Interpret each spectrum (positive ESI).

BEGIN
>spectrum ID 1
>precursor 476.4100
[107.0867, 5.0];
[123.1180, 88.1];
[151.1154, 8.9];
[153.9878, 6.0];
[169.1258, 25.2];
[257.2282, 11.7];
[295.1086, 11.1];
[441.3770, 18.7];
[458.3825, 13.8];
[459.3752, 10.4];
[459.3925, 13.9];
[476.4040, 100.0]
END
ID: Precursor loses H2O + NH3 to 441.3770. Small ions: 123.1180 C9H15+, 107.0867 C8H11+. Formula candidates: C30H54NO3+ 0.38. Eluted at 172 s.

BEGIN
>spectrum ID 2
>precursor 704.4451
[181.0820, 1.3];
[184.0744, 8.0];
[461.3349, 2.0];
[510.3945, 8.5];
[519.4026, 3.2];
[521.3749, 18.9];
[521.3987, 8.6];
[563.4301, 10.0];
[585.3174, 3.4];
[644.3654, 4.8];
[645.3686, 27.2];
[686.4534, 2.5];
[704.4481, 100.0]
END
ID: Ion formula probably C34H68NNaO10P+. Eluted at 173 s.
Peak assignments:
- 563.4301 = C32H60NaO6+
- 704.4481 = C34H68NNaO10P+ (precursor)

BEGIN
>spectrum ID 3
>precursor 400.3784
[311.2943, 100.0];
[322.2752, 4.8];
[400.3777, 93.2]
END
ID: Likely formula C24H50NO3 ([M]+, ion C24H50NO3+). Eluted at 174 s.
Peak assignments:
- 311.2943 = C20H39O2+ (loss of C4H11NO)
- 400.3777 = C24H50NO3+ (precursor)
Ranked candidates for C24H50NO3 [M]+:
- 0.49 2-hydroxyethyl-dimethyl-(2-octadecanoyloxyethyl)azanium, CCCCCCCCCCCCCCCCCC(=O)OCC[N+](C)(C)CCO
- 0.51 other

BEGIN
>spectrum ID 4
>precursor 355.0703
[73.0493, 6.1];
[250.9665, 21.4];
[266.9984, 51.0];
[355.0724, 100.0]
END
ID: Likely siloxane background ion. Eluted at 177 s.

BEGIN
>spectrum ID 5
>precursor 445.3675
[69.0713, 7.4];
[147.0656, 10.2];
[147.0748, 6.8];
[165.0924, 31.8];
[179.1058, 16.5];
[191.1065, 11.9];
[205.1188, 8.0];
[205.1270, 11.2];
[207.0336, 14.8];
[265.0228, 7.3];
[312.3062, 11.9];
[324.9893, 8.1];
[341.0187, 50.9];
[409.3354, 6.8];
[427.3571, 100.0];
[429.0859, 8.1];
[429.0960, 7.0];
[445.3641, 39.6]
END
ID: Ion formula probably C29H49O3+. Eluted at 179 s.
Peak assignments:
- 165.0924 = C10H13O2+
- 191.1065 = C12H15O2+
- 427.3571 = C29H47O2+ (loss of H2O)
- 445.3641 = C29H49O3+ (precursor)
Ranked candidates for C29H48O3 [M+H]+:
- 0.04 b-hydroxy-4b-methyl-5a-cholest-7-ene-4a-carboxylate, CC(C)CCCC(C)C1CCC2C3=CCC4C(C)(CCC(O)C4(C)C(=O)O)C3CCC21C
- 0.04 CC(=CCCC(C)CCCC(C)CCC1=C(C)C(=O)C(C)=C(C)C1=O)CCCC(C)(C)O
- 0.03 CC(C)=CCCC(C)CCCC(C)CCCC(C)(O)CCC1=C(C)C(=O)C(C)=C(C)C1=O
- 0.03 C=C(C)CCCC(C)CCCC(C)CCCC(C)(O)CCC1=C(C)C(=O)C(C)=C(C)C1=O
- 0.86 other

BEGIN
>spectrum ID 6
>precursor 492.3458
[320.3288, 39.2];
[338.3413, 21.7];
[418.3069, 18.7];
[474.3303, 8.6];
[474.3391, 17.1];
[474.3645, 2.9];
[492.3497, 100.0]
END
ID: Ion formula probably C25H51NO6P+. This scan alone may not settle the call. Eluted at 180 s.

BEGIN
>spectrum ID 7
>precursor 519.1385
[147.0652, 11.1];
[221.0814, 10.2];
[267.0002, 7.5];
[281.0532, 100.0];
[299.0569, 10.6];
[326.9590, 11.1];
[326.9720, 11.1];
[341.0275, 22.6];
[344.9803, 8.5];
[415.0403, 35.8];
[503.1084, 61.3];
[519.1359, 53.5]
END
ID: Likely siloxane background ion. Eluted at 180 s.

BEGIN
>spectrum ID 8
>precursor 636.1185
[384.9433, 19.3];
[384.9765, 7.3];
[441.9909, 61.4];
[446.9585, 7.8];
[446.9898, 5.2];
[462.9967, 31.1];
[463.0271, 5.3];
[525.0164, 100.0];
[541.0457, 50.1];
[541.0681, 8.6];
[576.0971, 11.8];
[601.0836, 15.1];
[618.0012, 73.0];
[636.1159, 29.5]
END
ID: Precursor loses H2O + NH3 to 601.0836, C2H4O2 to 576.0971. Eluted at 181 s.

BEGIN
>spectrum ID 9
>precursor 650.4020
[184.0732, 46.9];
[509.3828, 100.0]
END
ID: Ion formula probably C32H61NO10P+. Class: Glycerophospholipids. Eluted at 181 s.
Peak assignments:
- 184.0732 = C5H15NO4P+
- 509.3828 = C30H53O6+

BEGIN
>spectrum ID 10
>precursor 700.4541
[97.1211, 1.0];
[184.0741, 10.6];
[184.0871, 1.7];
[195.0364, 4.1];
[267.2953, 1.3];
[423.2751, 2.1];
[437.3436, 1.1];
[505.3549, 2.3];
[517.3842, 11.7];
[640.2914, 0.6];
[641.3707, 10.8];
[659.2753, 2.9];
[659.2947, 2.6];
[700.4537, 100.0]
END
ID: Formula candidates: C37H67NO9P+ 0.19. Eluted at 183 s.

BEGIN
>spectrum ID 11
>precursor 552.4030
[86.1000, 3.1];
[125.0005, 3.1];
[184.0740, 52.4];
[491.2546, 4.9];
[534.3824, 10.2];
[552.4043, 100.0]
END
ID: Ion formula probably C28H59NO7P+. This scan alone may not settle the call. Eluted at 185 s.
Peak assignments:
- 125.0005 = C2H6O4P+
- 184.0740 = C5H15NO4P+
- 552.4043 = C28H59NO7P+ (precursor)

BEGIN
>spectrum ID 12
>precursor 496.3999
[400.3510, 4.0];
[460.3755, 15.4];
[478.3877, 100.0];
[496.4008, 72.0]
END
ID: Ion formula probably C29H54NO5+. Eluted at 188 s.
Peak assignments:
- 478.3877 = C29H52NO4+ (loss of H2O)
- 496.4008 = C29H54NO5+ (precursor)

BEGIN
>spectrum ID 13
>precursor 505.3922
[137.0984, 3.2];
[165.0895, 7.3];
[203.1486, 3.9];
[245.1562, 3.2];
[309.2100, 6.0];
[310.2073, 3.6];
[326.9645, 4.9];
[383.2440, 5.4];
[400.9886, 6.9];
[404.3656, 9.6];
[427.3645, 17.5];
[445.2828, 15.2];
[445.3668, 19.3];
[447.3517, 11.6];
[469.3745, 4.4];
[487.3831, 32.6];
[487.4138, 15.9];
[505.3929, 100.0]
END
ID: Precursor loses H2O to 487.3831, 2 H2O to 469.3745. Eluted at 188 s.

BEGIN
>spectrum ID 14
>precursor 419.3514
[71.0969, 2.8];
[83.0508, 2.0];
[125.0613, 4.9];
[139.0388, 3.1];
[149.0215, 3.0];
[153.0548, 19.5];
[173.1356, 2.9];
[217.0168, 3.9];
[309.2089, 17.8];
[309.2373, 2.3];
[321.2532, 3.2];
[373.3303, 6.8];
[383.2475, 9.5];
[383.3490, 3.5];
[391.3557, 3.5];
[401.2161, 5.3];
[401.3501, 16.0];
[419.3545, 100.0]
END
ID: Ion formula probably C27H47O3+. Eluted at 193 s.

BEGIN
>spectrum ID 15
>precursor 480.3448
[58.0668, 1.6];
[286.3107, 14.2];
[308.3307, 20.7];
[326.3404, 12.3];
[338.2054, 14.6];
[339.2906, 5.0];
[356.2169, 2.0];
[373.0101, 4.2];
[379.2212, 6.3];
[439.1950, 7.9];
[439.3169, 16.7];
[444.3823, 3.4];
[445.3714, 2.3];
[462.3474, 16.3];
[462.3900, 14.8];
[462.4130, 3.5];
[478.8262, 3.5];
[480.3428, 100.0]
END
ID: Composition C24H51NO6P+; not identified further. This scan alone may not settle the call. Eluted at 193 s.

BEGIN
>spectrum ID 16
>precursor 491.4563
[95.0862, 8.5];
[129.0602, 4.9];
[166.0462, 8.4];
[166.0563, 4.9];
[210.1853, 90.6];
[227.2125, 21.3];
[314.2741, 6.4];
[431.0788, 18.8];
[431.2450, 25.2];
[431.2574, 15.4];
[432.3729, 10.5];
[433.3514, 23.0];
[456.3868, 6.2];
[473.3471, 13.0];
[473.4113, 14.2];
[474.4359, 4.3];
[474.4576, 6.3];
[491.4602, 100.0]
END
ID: Composition C31H59N2O2+; not identified further. This scan alone may not settle the call. Eluted at 198 s.

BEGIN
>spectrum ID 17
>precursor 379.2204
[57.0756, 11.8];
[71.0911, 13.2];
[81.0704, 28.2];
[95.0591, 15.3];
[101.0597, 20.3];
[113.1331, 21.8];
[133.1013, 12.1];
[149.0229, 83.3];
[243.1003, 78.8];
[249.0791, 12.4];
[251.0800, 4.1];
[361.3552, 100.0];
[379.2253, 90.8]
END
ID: Small ions: 133.1013 C10H13+, 113.1331 C8H17+, 81.0704 C6H9+. Eluted at 200 s.

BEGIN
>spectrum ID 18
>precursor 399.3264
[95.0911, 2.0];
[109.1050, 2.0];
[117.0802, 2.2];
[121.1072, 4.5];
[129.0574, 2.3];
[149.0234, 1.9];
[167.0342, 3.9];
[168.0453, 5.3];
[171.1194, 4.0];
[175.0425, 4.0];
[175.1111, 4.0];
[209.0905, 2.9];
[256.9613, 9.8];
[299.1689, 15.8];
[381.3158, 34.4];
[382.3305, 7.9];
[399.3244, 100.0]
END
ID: Ion formula probably C27H43O2+. This scan alone may not settle the call. Eluted at 200 s.

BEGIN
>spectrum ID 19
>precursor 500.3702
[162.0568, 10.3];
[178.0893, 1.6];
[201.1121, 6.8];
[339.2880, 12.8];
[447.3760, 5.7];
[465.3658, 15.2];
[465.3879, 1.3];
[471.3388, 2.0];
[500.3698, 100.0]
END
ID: Composition C29H51NNaO4+; not identified further. This ion alone may not settle the call. Eluted at 201 s.

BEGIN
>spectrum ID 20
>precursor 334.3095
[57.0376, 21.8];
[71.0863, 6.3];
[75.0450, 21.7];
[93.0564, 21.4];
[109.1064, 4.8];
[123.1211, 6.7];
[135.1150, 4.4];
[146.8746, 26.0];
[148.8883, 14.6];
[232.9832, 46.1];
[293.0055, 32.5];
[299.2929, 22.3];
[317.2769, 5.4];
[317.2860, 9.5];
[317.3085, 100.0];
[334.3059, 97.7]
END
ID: Small ions: 75.0450 C3H7O2+, 71.0863 C5H11+. Eluted at 202 s.

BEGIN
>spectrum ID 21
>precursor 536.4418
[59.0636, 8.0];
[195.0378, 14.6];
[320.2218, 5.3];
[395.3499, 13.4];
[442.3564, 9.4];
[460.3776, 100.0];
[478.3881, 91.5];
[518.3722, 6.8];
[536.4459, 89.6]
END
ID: Formula candidates: C31H58N3O4+ 0.13. Eluted at 203 s.

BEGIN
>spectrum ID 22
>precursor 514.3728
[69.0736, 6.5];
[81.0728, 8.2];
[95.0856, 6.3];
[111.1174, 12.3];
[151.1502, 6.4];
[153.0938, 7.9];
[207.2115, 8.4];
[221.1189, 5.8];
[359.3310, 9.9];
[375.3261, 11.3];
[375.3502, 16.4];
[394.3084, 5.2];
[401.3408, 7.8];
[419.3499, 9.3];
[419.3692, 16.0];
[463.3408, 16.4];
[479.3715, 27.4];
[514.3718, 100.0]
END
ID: Ion formula probably C28H52NO7+. This scan alone may not settle the call. Eluted at 205 s.

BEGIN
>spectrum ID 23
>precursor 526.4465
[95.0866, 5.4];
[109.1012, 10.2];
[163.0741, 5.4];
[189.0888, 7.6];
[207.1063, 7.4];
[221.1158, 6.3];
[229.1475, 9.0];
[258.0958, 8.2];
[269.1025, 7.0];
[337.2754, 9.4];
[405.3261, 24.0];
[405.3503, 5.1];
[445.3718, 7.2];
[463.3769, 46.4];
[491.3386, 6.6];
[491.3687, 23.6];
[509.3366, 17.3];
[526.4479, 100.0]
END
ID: Small ions: 109.1012 C8H13+, 95.0866 C7H11+. Eluted at 206 s.

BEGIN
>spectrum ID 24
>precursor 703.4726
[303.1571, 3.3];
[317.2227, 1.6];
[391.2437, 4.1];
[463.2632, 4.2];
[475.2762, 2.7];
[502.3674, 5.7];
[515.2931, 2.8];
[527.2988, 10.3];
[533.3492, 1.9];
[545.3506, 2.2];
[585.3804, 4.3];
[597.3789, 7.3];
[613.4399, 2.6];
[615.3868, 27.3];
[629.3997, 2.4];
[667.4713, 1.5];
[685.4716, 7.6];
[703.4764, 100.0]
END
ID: Ion formula probably C37H69NO9P+. The selected precursor is its M+1 isotope peak. Eluted at 206 s.

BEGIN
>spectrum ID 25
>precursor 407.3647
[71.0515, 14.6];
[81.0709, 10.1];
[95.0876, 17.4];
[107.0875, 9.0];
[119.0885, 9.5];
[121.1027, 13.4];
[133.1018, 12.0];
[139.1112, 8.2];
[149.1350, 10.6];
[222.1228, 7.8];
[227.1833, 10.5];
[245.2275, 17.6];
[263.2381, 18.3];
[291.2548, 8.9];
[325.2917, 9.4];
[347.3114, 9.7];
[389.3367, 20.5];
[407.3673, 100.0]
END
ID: Small ions: 133.1018 C10H13+, 81.0709 C6H9+. Eluted at 207 s.

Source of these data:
Organism: Rattus norvegicus
This injection: method: QTOF positive mode; material: mammary gland fat pad
Data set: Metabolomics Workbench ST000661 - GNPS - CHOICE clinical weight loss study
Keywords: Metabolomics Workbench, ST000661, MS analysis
